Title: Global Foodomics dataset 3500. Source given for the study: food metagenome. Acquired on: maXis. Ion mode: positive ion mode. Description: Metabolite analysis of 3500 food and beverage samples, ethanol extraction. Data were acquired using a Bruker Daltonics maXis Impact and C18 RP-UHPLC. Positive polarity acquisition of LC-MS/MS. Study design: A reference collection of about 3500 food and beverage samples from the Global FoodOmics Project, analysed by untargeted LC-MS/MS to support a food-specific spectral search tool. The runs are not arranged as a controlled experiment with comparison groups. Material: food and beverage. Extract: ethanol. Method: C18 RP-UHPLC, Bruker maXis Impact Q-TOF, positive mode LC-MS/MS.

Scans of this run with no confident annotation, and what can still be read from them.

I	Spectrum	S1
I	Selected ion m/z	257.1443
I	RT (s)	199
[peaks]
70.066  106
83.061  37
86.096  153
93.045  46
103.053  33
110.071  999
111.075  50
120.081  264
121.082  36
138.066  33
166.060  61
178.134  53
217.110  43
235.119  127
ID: Small ions: 120.081 C8H10N+, 86.096 C5H12N+. No confident formula. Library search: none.

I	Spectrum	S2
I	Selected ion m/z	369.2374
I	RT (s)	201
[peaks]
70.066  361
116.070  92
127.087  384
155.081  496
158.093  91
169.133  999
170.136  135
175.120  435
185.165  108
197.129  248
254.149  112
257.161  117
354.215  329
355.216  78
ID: Small ions: 169.133 C9H17N2O+, 127.087 C6H11N2O+, 116.070 C5H10NO2+. Formula candidates: C19H33N2O5+ (82% of fragment height). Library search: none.

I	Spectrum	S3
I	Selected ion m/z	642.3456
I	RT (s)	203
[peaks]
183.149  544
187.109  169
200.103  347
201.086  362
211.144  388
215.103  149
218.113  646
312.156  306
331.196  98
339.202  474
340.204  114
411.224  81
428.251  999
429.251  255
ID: Tentative composition C28H48N7O10+. A better scan would help confirm this. Confidence 0.62.
Fragment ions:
  339.202 = C16H27N4O4+
  331.196 = C14H27N4O5+
  211.144 = C11H19N2O2+
  201.086 = C8H13N2O4+
  187.109 = C11H13N3+•
  183.149 = C10H19N2O+

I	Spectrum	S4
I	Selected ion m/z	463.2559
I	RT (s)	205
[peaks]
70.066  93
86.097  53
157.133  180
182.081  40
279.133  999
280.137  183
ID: Tentative composition C23H35N4O6+. This spectrum alone may not be enough to confirm it. Confidence 0.71.
Fragment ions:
  279.133 = C14H19N2O4+ loss of C9H16N2O2
  182.081 = C9H12NO3+
  157.133 = C8H17N2O+
Structure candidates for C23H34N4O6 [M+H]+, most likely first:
  CCC(C)C(NC(=O)C1CCCN1C(=O)C(N)Cc1ccccc1)C(=O)NC(CO)C(=O)O: 0.28
  none of these: 0.72

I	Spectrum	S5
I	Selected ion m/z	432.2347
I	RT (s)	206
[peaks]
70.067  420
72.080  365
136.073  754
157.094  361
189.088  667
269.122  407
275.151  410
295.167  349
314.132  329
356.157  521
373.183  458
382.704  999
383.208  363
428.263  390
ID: Small ions: 72.080 C4H10N+. No confident formula. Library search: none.

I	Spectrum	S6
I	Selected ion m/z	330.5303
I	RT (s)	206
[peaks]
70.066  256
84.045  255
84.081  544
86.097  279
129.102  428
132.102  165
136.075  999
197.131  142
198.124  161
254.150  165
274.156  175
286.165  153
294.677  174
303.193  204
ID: Small ions: 129.102 C6H13N2O+, 86.097 C5H12N+, 84.081 C5H10N+, 84.045 C4H6NO+. No confident formula. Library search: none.

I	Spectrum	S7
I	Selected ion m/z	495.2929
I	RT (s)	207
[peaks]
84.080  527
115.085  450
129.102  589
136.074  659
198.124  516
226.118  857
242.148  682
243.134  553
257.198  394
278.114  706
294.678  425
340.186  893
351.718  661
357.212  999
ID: Small ions: 129.102 C6H13N2O+, 115.085 C5H11N2O+, 84.080 C5H10N+. No confident formula. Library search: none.

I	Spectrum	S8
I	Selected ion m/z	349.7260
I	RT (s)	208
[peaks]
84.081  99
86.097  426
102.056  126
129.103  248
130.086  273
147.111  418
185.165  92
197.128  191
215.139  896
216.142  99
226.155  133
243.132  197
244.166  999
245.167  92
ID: Small ions: 129.103 C6H13N2O+, 86.097 C5H12N+, 84.081 C5H10N+. No confident formula. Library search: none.

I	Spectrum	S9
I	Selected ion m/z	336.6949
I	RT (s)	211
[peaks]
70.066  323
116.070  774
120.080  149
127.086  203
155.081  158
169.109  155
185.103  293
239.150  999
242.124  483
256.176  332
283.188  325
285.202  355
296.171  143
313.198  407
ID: Small ions: 120.080 C8H10N+, 116.070 C5H10NO2+. No confident formula. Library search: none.

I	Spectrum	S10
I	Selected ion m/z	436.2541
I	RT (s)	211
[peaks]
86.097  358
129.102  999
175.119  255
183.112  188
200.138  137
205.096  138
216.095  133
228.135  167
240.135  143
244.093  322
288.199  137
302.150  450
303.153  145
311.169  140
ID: Small ions: 129.102 C6H13N2O+, 86.097 C5H12N+. No confident formula. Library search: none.

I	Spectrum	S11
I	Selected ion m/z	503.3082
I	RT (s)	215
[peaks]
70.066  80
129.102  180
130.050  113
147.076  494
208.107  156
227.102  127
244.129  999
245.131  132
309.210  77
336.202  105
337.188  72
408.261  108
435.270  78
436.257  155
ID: Small ions: 147.076 C5H11N2O3+, 130.050 C5H8NO3+, 70.066 C4H8N+. No confident formula. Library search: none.

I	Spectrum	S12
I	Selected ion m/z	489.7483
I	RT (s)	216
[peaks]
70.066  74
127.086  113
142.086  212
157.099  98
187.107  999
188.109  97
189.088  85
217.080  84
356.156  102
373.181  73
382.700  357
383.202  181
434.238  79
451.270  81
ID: Small ions: 127.086 C6H11N2O+, 70.066 C4H8N+. No confident formula. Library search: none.

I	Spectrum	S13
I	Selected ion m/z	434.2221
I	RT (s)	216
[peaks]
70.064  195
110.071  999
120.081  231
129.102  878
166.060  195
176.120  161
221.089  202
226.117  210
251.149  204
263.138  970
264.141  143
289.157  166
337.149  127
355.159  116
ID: Small ions: 129.102 C6H13N2O+, 120.081 C8H10N+, 70.064 C4H8N+. No confident formula. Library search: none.

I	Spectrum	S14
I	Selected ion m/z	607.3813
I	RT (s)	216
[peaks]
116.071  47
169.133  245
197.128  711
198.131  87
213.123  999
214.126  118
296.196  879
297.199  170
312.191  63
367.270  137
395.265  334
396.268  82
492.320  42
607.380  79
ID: Tentatively CC(C)C(NC(=O)C1CCCN1)C(=O)NC(C(=O)NC(C(=O)N1CCCC1C(=O)N1CCCC1C(=O)O)C(C)C)C(C)C or a related isomer (C30H50N6O7, [M+H]+). Likely class: Polypeptides. Confidence 0.65.
Fragment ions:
  607.380 = precursor
  367.270 = C19H35N4O3+
  312.191 = C15H26N3O4+
  296.196 = C15H26N3O3+
  213.123 = C10H17N2O3+
  197.128 = C10H17N2O2+
  169.133 = C9H17N2O+
  116.071 = C5H10NO2+
Structure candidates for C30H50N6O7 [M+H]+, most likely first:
  CC(C)C(NC(=O)C1CCCN1)C(=O)NC(C(=O)NC(C(=O)N1CCCC1C(=O)N1CCCC1C(=O)O)C(C)C)C(C)C: 0.65
  CC(C)C(N)C(=O)N1CCCC1C(=O)NC(C(=O)NC(C(=O)N1CCCC1C(=O)N1CCCC1C(=O)O)C(C)C)C(C)C (in silico): 0.04
  none of these: 0.31

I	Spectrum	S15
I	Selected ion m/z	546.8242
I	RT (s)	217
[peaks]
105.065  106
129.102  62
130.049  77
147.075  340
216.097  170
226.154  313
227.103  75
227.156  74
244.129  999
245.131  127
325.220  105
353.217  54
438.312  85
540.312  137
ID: Small ions: 147.075 C5H11N2O3+, 130.049 C5H8NO3+, 129.102 C6H13N2O+, 105.065 C3H9N2O2+. No confident formula. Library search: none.
